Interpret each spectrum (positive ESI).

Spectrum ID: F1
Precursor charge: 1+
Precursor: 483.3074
[147.0432, 23] C9H7O2+, [159.0415, 9] C8H8NaO2+, [161.0576, 27] C8H10NaO2+, [162.0135, 10], [163.0732, 214] C8H12NaO2+,
[174.0657, 16], [201.0878, 9] C11H14NaO2+, [228.1101, 8], [237.1088, 7], [239.1376, 7],
[245.0788, 8], [255.1339, 17] C15H20NaO2+, [255.1714, 22] C16H24NaO+, [283.1304, 7], [283.1677, 26] C19H23O2+,
[297.1436, 16], [297.1833, 8], [297.2195, 9], [309.2187, 42] C20H30NaO+, [312.1964, 9],
[325.2125, 21] C20H30NaO2+, [326.2179, 41], [339.2273, 11] C21H32NaO2+, [354.2556, 7], [355.2221, 15] C21H32NaO3+,
[379.2173, 7], [379.2619, 30] C26H35O2+, [423.2492, 82] C25H36NaO4+, [424.2517, 11], [425.3029, 22],
[437.3008, 102] C27H42NaO3+, [438.3138, 14], [465.2971, 25] C28H42NaO4+, [466.3037, 26] C28H43NaO4+•, [480.6977, 7],
[483.3078, 999] precursor
END
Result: C28H44NaO5+; most likely C28H44O5 as [M+Na]+. No structure assigned. Confidence 0.78. RT = 727 s

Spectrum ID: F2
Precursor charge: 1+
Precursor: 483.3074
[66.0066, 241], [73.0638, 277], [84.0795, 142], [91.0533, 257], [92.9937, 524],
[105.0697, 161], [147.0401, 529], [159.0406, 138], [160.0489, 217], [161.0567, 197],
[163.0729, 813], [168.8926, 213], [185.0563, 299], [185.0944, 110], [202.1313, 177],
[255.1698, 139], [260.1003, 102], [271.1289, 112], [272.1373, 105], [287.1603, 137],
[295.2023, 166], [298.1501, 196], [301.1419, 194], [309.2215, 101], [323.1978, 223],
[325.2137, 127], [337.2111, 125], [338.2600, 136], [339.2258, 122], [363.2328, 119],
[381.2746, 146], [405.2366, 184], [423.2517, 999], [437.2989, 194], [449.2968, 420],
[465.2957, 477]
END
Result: Neutral losses: H2O to 465.2957. Fragments with one fitting formula: 105.0697 C8H9+, 91.0533 C7H7+. RT = 725 s

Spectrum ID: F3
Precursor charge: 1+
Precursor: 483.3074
[83.0846, 111] C6H11+, [108.0180, 137], [135.0037, 323], [135.0752, 230], [143.0860, 154] C11H11+,
[159.1147, 88], [163.0723, 753] C8H12NaO2+, [188.0779, 100], [227.1052, 176] C15H15O2+, [245.1168, 114] C15H17O3+,
[255.2876, 156], [255.8326, 131], [257.1483, 199], [259.0959, 177] C15H15O4+, [267.1387, 256],
[271.1328, 145] C17H19O3+, [273.1428, 234], [281.1142, 109] C16H18NaO3+, [283.1639, 198], [285.1431, 419],
[298.1537, 167] C17H23NaO3+•, [301.1379, 121], [309.2205, 448] C22H29O+, [315.1530, 119], [339.2253, 124],
[353.1900, 187], [367.2583, 187] C23H36NaO2+, [368.0052, 84], [381.2806, 104], [395.2527, 101],
[395.2909, 284] C25H40NaO2+, [405.2424, 163], [423.2486, 999] C25H36NaO4+, [437.3018, 302] C27H42NaO3+, [451.2728, 277],
[465.2981, 238] C28H42NaO4+
END
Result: C28H44NaO5+; most likely C28H44O5 as [M+Na]+. No structure assigned. A better scan would help confirm this. Confidence 0.76. RT = 726 s

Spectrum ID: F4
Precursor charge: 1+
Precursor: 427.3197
[41.0376, 381] C3H5+, [55.0540, 484] C4H7+, [57.0694, 74] C4H9+, [69.0692, 999] C5H9+, [83.0858, 71] C6H11+,
[95.0488, 270] C6H7O+, [95.0844, 114] C7H11+, [105.0691, 124] C8H9+, [117.0675, 83], [119.0843, 112] C9H11+,
[129.0704, 160] C10H9+, [145.1047, 74], [159.1153, 101], [160.0756, 441], [169.1006, 82] C13H13+,
[171.0801, 90] C12H11O+, [173.0950, 722] C12H13O+, [175.1118, 129] C12H15O+, [178.0847, 158], [183.1167, 148] C14H15+,
[184.0763, 106], [187.1082, 71], [189.1288, 207], [191.1059, 176] C12H15O2+, [199.1456, 114],
[224.1192, 80], [225.1244, 78], [231.2106, 93] C17H27+, [233.1185, 74], [236.0963, 131],
[250.0848, 92], [266.1230, 157], [292.1791, 121], [307.2039, 92], [309.0909, 72],
[352.2681, 77]
END
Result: Ion formula probably C28H43O3+. Confidence 0.81. RT = 732 s

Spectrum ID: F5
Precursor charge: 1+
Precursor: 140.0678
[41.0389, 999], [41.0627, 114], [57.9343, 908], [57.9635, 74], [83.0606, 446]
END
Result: The ion is C5H11NNaO2+. A better scan would help confirm this. Some main peaks are unassigned, so the spectrum may be mixed. RT = 729 s

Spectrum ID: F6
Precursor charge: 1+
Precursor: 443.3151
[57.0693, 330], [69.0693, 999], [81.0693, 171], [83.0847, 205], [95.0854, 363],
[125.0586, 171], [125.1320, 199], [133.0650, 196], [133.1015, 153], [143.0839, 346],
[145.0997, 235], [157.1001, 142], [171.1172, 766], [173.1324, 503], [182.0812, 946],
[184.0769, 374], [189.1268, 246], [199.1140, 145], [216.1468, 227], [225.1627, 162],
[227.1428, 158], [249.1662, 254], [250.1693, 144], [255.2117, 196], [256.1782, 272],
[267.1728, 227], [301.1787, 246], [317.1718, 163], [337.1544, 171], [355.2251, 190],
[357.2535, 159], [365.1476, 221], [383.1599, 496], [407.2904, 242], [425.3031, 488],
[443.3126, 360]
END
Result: Neutral losses: H2O to 425.3031. Fragments with one fitting formula: 173.1324 C13H17+, 157.1001 C12H13+, 133.1015 C10H13+, 125.1320 C9H17+, 95.0854 C7H11+, 83.0847 C6H11+, 81.0693 C6H9+, 69.0693 C5H9+, 57.0693 C4H9+. RT = 727 s

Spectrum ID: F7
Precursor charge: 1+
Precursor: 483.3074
[53.8932, 255], [62.0579, 364], [91.0571, 97], [197.1314, 268] C15H17+, [301.1388, 999] C16H22NaO4+,
[325.9914, 162], [341.1754, 85], [411.2486, 155] C24H36NaO4+, [423.2502, 455] C25H36NaO4+, [423.2894, 289] C28H39O3+,
[423.3119, 38], [437.3037, 757], [465.2976, 767] C28H42NaO4+
END
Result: C28H44NaO5+; most likely C28H44O5 as [M+Na]+. No structure assigned. A better scan would help confirm this. Confidence 0.76. RT = 731 s

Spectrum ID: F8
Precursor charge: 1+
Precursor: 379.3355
[41.0377, 236] C3H5+, [55.0539, 45] C4H7+, [57.0694, 39], [67.0543, 53] C5H7+, [69.0695, 999] C5H9+,
[79.0539, 100] C6H7+, [81.0697, 215] C6H9+, [83.0832, 63], [91.0540, 82] C7H7+, [93.0692, 90] C7H9+,
[95.0611, 74], [95.0871, 41], [105.0688, 61] C8H9+, [107.0846, 123] C8H11+, [109.1011, 123] C8H13+,
[115.0522, 64], [117.0690, 67] C9H9+, [131.0850, 215] C10H11+, [145.1000, 136] C11H13+, [157.1012, 162] C12H13+,
[159.1163, 93] C12H15+, [172.1211, 75], [185.1298, 84], [199.1458, 62], [249.1051, 35]
END
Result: The ion is C28H43+. A better scan would help confirm this. Confidence 0.98. RT = 728 s.
Candidates, with the chance of each: Ergosterol, CC(C)C(C)C=CC(C)C1CCC2C3=CC=C4CC(O)CCC4(C)C3CCC21C as [M+H-H2O]+: 23%; CC(C)C(C)C=CC(C)C1CCC2C3C(O)C=C4CC(O)CCC4(C)C3CCC12C as [M+H-2H2O]+: 7%; CC1=C(C=CC2=CCCC3(C)C2CCC3C(C)C=CC(C)C(C)C)CC(O)CC1 as [M+H-H2O]+: 4%; ergosta-7,22-diene-3beta,6beta-diol, CC(C)C(C)C=CC(C)C1CCC2C3=CC(O)C4CC(O)CCC4(C)C3CCC21C as [M+H-2H2O]+: 3%; none of these: 63%

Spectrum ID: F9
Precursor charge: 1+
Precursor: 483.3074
[69.0699, 9] C5H9+, [147.0390, 14], [159.0788, 7], [161.0574, 11] C8H10NaO2+, [163.0720, 137] C8H12NaO2+,
[173.0587, 18] C11H9O2+, [173.0942, 19] C10H14NaO+, [174.0628, 7], [188.0792, 11], [228.1477, 13],
[241.1191, 9] C14H18NaO2+, [260.0985, 9], [271.1285, 7] C15H20NaO3+, [273.1071, 12], [283.1659, 24] C17H24NaO2+,
[309.2183, 26] C20H30NaO+, [310.1552, 8], [325.2210, 14], [325.2465, 12], [326.1488, 12],
[339.2290, 9] C21H32NaO2+, [355.1886, 13] C20H28NaO4+, [355.2255, 22] C23H31O3+, [367.2603, 8] C23H36NaO2+, [379.2601, 7] C24H36NaO2+,
[385.3068, 9] C24H42NaO2+, [395.2182, 13] C23H32NaO4+, [410.2808, 7], [423.2516, 143], [424.2531, 11],
[437.3007, 62] C27H42NaO3+, [438.3104, 10], [451.2837, 12], [465.2972, 24] C28H42NaO4+, [466.3041, 13],
[483.3078, 999] precursor
END
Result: C28H44NaO5+; most likely C28H44O5 as [M+Na]+. No structure assigned. A better scan would help confirm this. Confidence 0.76. RT = 726 s

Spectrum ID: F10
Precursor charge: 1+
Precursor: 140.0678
[70.0643, 317] C4H8N+, [70.0874, 34], [71.0111, 60] CH4NaO2+, [74.0944, 253], [96.0778, 999] C4H11NNa+,
[108.0809, 291], [122.0238, 338], [122.0811, 37]
END
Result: C5H11NNaO2+; most likely C5H11NO2 as [M+Na]+. No structure assigned. A better scan would help confirm this. Confidence 0.77. RT = 729 s.
Candidates for C5H11NO2 [M+Na]+, with the chance of each: CNC(C)(C)C(=O)O: 30%; none of these: 70%

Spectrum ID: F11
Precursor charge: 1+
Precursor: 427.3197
[57.0692, 473] C4H9+, [67.0527, 135], [69.0689, 442] C5H9+, [71.0490, 296] C4H7O+, [77.0388, 148] C6H5+,
[83.0829, 127], [93.0702, 351] C7H9+, [95.0852, 88] C7H11+, [97.0999, 98], [101.0719, 155],
[107.0850, 198] C8H11+, [109.1008, 93] C8H13+, [125.1321, 94] C9H17+, [146.0710, 187], [157.1000, 177] C12H13+,
[165.0897, 141] C10H13O2+, [171.0790, 82], [173.0944, 99], [175.1117, 181] C12H15O+, [182.0797, 110],
[187.1107, 239] C13H15O+, [187.1475, 126] C14H19+, [191.1062, 197] C12H15O2+, [209.0991, 135], [209.1327, 83] C16H17+,
[265.1609, 170], [285.1826, 222], [288.1685, 166], [293.2253, 98] C22H29+, [301.1812, 123],
[313.2173, 105], [341.2075, 131], [367.1646, 999], [391.2994, 148] C28H39O+, [409.3109, 303] C28H41O2+,
[427.3204, 319] precursor
END
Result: Ion formula probably C28H43O3+. Confidence 0.83. RT = 732 s.
Candidates, with the chance of each: 3beta,5alpha,9alpha-trihydroxyergosta-7,22-dien-6-one, CC(C)C(C)C=CC(C)C1CCC2C3=CC(=O)C4(O)CC(O)CCC4(C)C3(O)CCC21C as [M+H-H2O]+: 18%; CC(C)C(C)C=CC(C)C1CC(O)C2=C3C(=O)C=C4CC(O)CCC4(C)C3CCC21C as [M+H]+: 5%; none of these: 77%

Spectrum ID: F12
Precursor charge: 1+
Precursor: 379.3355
[41.0382, 76] C3H5+, [43.0535, 34], [55.0542, 280] C4H7+, [57.0695, 261] C4H9+, [67.0547, 81] C5H7+,
[69.0696, 999] C5H9+, [71.0840, 36], [79.0543, 108] C6H7+, [81.0697, 160] C6H9+, [83.0856, 237] C6H11+,
[91.0534, 37], [93.0699, 119] C7H9+, [95.0847, 67] C7H11+, [105.0695, 204] C8H9+, [109.1011, 44] C8H13+,
[117.0686, 115] C9H9+, [119.0845, 38], [121.1012, 65] C9H13+, [131.0851, 72] C10H11+, [135.1164, 30],
[145.1015, 108] C11H13+, [147.1189, 32], [159.1160, 61] C12H15+, [197.1324, 42] C15H17+
END
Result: The ion is C28H43+. A better scan would help confirm this. Confidence 0.98. RT = 724 s.
Candidates, with the chance of each: Ergosterol, CC(C)C(C)C=CC(C)C1CCC2C3=CC=C4CC(O)CCC4(C)C3CCC21C as [M+H-H2O]+: 23%; CC(C)C(C)C=CC(C)C1CCC2C3C(O)C=C4CC(O)CCC4(C)C3CCC12C as [M+H-2H2O]+: 7%; CC1=C(C=CC2=CCCC3(C)C2CCC3C(C)C=CC(C)C(C)C)CC(O)CC1 as [M+H-H2O]+: 4%; ergosta-7,22-diene-3beta,6beta-diol, CC(C)C(C)C=CC(C)C1CCC2C3=CC(O)C4CC(O)CCC4(C)C3CCC21C as [M+H-2H2O]+: 3%; none of these: 63%

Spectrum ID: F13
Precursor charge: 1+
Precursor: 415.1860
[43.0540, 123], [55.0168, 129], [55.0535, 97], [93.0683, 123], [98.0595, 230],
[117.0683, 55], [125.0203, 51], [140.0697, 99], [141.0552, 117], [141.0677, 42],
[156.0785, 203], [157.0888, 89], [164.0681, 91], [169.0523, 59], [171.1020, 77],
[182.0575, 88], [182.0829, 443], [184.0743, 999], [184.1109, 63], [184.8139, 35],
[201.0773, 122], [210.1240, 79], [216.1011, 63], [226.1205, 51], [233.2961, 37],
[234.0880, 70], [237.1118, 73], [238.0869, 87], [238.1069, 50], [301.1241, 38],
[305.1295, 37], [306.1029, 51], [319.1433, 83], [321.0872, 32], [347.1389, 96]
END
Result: Fragments with one fitting formula: 55.0535 C4H7+, 43.0540 C3H7+. RT = 734 s

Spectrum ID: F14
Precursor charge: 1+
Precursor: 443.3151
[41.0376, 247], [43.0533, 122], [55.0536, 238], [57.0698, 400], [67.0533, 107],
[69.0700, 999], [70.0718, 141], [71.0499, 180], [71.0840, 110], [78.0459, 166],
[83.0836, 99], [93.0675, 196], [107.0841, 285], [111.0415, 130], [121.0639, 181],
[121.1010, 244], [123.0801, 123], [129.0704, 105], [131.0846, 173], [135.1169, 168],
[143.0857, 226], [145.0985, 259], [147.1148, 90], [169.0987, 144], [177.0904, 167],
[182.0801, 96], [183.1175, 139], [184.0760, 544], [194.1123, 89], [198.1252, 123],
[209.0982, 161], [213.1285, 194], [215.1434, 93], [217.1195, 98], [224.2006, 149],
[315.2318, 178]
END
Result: Fragments with one fitting formula: 143.0857 C11H11+, 135.1169 C10H15+, 131.0846 C10H11+, 123.0801 C8H11O+, 121.1010 C9H13+, 69.0700 C5H9+, 57.0698 C4H9+, 55.0536 C4H7+. RT = 731 s

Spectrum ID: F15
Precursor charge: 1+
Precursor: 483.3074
[135.0415, 34] C6H8NaO2+, [163.0724, 178] C8H12NaO2+, [187.0781, 17], [242.1658, 8], [243.1345, 45] C14H20NaO2+,
[298.2274, 74], [325.2508, 41], [331.2406, 19] C25H31+, [368.2664, 41] C23H37NaO2+•, [385.2197, 16],
[395.2174, 62] C23H32NaO4+, [423.2503, 107] C25H36NaO4+, [430.8949, 25], [437.3009, 145] C27H42NaO3+, [450.5460, 6],
[451.2792, 58] C27H40NaO4+, [465.2890, 57], [466.3069, 77], [483.3083, 999] precursor
END
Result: C28H44NaO5+; most likely C28H44O5 as [M+Na]+. No structure assigned. A better scan would help confirm this. Confidence 0.76. RT = 731 s

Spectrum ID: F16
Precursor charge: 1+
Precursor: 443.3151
[41.0379, 412] C3H5+, [55.0533, 141] C4H7+, [57.0699, 598] C4H9+, [60.0450, 119], [69.0693, 999] C5H9+,
[81.0698, 398] C6H9+, [83.0846, 271] C6H11+, [95.0479, 99] C6H7O+, [95.0852, 564] C7H11+, [105.0714, 97],
[116.0594, 120], [123.1161, 170] C9H15+, [132.0922, 115] C10H12+•, [135.0786, 274], [140.0691, 141],
[143.0862, 83] C11H11+, [145.0995, 72], [157.1000, 139] C12H13+, [161.0965, 121] C11H13O+, [161.1310, 72],
[169.1006, 128] C13H13+, [171.1174, 96], [177.0891, 133], [182.0827, 92], [184.0742, 201],
[185.1297, 111], [186.1402, 88], [198.1034, 98], [199.1450, 100], [203.1066, 76] C13H15O2+,
[209.0956, 127] C15H13O+, [209.1328, 95] C16H17+, [215.1432, 95] C15H19O+, [223.1477, 76] C17H19+, [226.1357, 80],
[267.1740, 90] C19H23O+
END
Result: The ion is C28H43O4+. A better scan would help confirm this. Confidence 0.97. RT = 730 s

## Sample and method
Source: Aspergillus section Flavi
Mass spectrometer: Agilent Quadrupole Time-of-Flight LC/MS
Material: agar culture plugs
Extract: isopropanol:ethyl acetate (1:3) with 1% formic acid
Time: 7 days
Medium: Czapek yeast agar (CYA)
Dataset: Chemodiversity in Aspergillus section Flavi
